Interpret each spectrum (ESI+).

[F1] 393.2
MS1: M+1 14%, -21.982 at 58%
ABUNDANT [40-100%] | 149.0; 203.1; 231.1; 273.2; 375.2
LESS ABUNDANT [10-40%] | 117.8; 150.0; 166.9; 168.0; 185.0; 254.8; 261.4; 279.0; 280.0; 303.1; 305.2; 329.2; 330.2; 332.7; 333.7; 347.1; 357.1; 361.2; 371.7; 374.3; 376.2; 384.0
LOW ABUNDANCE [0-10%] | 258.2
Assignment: Tentative composition C21H29O7+. This spectrum alone may not be enough to confirm it. It comes off at 47.7 min. Energy setting: 35.

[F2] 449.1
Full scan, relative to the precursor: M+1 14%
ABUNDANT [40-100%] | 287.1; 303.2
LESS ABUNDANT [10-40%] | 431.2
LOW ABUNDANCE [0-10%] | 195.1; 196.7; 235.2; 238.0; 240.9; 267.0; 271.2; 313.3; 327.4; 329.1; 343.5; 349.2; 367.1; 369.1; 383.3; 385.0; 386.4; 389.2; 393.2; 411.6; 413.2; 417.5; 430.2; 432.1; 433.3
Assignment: Tentative composition C21H21O11+. This spectrum alone may not be enough to confirm it. It comes off at 47.8 min. Energy setting: 35.

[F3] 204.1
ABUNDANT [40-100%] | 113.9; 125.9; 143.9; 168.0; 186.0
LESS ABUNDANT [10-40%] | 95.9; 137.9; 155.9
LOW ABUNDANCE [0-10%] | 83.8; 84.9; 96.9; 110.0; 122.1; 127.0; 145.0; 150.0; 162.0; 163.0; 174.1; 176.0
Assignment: Tentative composition C8H14NO5+. This spectrum alone may not be enough to confirm it. It comes off at 47.8 min. Energy setting: 35.

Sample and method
The study covers: Daucus carota, Capsicum annuum, Malus pumila, Brassica oleracea var. italica
Instrument: LTQ-FT (Thermo Fisher Scientific)
Sample: organism: Malus pumila; tissue: fruit; isolate: KDRI2022_SE62_KP001
Study: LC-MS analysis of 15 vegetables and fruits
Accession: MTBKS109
